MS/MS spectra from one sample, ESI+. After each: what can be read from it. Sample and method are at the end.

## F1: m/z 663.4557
[327.076,30] = C18H16O4P+
[356.077,15]
[383.141,47] = C22H24O4P+
[384.142,13]
[439.203,63] = C26H32O4P+
[495.267,92] = C30H40O4P+
[551.331,30] = C34H48O4P+
[607.388,49] = C38H56O4P+ (loss of C4H8)
[608.402,27] = C38H57O4P+•
[663.453,100] = C42H64O4P+ precursor
Interpretation: Ion C42H64O4P+, likely [M+H]+ of C42H63O4P; structure open. Class: Organic phosphoric acids and derivatives. (p = 0.83). RT 12.0 min.
Structure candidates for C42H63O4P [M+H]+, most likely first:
Tris(2,4-di-tert-butylphenyl)phosphate, CC(C)(C)c1ccc(OP(=O)(Oc2ccc(C(C)(C)C)cc2C(C)(C)C)Oc2ccc(C(C)(C)C)cc2C(C)(C)C)c(C(C)(C)C)c1: 0.31
tris(2,6-ditert-butylphenyl) phosphate, CC(C)(C)c1cccc(C(C)(C)C)c1OP(=O)(Oc1c(C(C)(C)C)cccc1C(C)(C)C)Oc1c(C(C)(C)C)cccc1C(C)(C)C: 0.05
none of these: 0.64

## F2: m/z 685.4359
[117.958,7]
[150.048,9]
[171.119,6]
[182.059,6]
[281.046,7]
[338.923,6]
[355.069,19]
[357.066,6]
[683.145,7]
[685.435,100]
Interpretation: Composition C42H63NaO4P+; not identified further. Another ion of the same compound would help confirm this. RT 12.0 min.

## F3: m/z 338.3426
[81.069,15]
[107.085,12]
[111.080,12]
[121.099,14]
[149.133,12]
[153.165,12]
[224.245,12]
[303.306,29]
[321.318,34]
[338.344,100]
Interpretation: Composition C22H44NO+; not identified further. RT 11.7 min.

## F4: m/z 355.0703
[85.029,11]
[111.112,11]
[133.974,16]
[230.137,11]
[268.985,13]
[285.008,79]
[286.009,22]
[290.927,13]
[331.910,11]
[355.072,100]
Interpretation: No annotation. RT 11.8 min.

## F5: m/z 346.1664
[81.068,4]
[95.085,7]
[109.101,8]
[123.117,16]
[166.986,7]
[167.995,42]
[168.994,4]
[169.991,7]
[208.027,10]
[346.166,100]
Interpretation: Best ion formula, uncertain: C19H24NO5+. This spectrum alone may not be enough to confirm it. RT 11.8 min.

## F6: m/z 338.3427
[83.086,12] = C6H11+
[95.087,5]
[97.103,11]
[100.077,5]
[107.086,10] = C8H11+
[109.101,8] = C8H13+
[114.091,8] = C6H12NO+
[303.303,9]
[321.317,20] = C22H41O+ (loss of NH3)
[338.342,100] = C22H44NO+ precursor
Interpretation: Composition C22H44NO+; not identified further. (p = 0.99). RT 11.7 min.

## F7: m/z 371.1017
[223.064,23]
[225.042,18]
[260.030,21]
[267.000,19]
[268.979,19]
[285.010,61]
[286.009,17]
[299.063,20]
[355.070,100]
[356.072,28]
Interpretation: Reads as siloxane background ion. (p = 0.95). RT 12.2 min.

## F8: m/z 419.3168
[85.102,14] = C6H13+
[127.149,35] = C9H19+
[128.149,9]
[149.024,100] = C8H5O3+
[150.027,9]
[163.019,6]
[181.034,5]
[184.076,9]
[275.162,10]
[293.177,7]
Interpretation: Ion C26H43O4+, likely [M+H]+ of C26H42O4; structure open. This scan alone may not settle the call. (p = 0.76). RT 12.4 min.

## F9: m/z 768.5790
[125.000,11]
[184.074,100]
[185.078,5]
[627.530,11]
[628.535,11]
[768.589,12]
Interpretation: Best ion formula, uncertain: C44H81NO7P+. What was isolated is the M+2 isotope of that ion. (p = 0.52). RT 12.1 min.

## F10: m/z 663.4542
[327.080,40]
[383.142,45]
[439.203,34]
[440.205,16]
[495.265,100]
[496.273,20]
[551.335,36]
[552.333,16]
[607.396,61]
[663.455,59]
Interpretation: Tentatively Tris(2,4-di-tert-butylphenyl)phosphate, CC(C)(C)c1ccc(OP(=O)(Oc2ccc(C(C)(C)C)cc2C(C)(C)C)Oc2ccc(C(C)(C)C)cc2C(C)(C)C)c(C(C)(C)C)c1 (C42H63O4P, [M+H]+). RT 12.0 min.

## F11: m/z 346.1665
[81.071,6]
[95.087,6]
[109.101,10] = C8H13+
[123.118,13] = C9H15+
[167.993,52]
[168.999,5]
[169.988,3]
[179.184,3]
[208.025,6] = C9H6NO5+
[346.167,100] = C19H24NO5+ precursor
Interpretation: Best ion formula, uncertain: C19H24NO5+. This spectrum alone may not be enough to confirm it. (p = 0.70). RT 11.8 min.

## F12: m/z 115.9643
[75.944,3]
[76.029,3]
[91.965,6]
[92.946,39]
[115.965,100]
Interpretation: Reads as inorganic or metal-containing ion. (p = 0.65). RT 12.2 min.

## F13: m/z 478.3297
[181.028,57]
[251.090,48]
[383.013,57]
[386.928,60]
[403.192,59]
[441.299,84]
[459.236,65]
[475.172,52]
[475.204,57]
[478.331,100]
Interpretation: Best ion formula, uncertain: C29H45NNaO3+. This scan alone may not settle the call. RT 12.4 min.

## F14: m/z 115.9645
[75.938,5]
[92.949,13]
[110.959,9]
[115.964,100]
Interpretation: Reads as inorganic or metal-containing ion. This scan alone may not settle the call. (p = 0.78). RT 12.2 min.

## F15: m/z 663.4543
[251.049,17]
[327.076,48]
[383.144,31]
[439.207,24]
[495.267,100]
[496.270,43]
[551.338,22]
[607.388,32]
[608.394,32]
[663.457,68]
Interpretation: Ion C42H64O4P+, likely [M+H]+ of C42H63O4P; structure open. RT 12.0 min.

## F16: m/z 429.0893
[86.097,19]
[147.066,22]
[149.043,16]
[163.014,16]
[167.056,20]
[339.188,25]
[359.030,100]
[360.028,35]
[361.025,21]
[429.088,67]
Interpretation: Precursor loses C5H8 to 361.025. RT 12.4 min.

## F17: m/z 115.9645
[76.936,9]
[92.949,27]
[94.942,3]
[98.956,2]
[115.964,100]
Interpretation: Reads as inorganic or metal-containing ion. (p = 0.65). RT 12.1 min.

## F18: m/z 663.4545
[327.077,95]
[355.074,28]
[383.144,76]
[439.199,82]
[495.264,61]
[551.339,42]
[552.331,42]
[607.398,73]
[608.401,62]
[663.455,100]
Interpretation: Ion C42H64O4P+, likely [M+H]+ of C42H63O4P; structure open. RT 12.0 min.

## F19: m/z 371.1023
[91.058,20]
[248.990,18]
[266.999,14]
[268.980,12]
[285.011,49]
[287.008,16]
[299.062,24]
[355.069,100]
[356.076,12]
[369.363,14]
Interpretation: Reads as siloxane background ion. This scan alone may not settle the call. (p = 0.93). RT 12.1 min.

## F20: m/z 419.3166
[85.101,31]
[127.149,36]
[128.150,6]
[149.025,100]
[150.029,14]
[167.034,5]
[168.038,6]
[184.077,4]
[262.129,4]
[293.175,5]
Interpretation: Composition C26H43O4+; not identified further. This scan alone may not settle the call. Some main peaks are unassigned, so the spectrum may be mixed. RT 12.4 min.

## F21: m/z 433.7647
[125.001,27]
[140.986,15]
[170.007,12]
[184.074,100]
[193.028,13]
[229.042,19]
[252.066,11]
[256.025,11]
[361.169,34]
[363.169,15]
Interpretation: Unassigned. RT 11.7 min.

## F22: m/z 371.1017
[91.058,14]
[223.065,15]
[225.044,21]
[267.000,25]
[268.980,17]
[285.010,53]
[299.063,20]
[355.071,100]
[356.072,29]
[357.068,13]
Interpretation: Reads as siloxane background ion. (p = 0.95). RT 12.3 min.

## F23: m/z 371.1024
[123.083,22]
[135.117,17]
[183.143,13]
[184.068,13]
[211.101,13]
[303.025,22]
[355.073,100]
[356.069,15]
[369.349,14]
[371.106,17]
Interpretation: Unassigned. RT 12.1 min.

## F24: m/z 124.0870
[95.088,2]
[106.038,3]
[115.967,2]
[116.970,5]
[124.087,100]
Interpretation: Best ion formula, uncertain: C6H10N3+. RT 12.2 min.

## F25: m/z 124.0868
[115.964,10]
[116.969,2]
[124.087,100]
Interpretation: Composition C6H10N3+; not identified further. This scan alone may not settle the call. RT 12.0 min.

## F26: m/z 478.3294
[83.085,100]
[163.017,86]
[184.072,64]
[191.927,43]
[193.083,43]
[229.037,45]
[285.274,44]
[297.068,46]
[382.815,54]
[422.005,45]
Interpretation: Best ion formula, uncertain: C24H49NO6P+. This scan alone may not settle the call. RT 11.8 min.

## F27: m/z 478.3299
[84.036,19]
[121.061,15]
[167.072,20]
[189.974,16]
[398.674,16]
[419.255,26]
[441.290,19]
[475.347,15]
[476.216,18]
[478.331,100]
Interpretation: Best ion formula, uncertain: C29H45NNaO3+. This scan alone may not settle the call. RT 12.4 min.

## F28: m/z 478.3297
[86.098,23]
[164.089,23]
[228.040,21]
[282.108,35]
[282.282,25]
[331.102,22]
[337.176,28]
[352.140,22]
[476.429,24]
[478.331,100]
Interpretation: Best ion formula, uncertain: C24H49NO6P+. RT 12.4 min.

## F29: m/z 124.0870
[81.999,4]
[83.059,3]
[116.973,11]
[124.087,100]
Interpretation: Best ion formula, uncertain: C6H10N3+. RT 12.0 min.

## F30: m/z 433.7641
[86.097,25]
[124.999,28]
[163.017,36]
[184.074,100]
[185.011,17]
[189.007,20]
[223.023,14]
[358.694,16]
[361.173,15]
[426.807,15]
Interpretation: No annotation. RT 11.7 min.

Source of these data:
Mass spectrometer: maXis 4G
Run type: blank
Title: Nobel twin study blood plasma
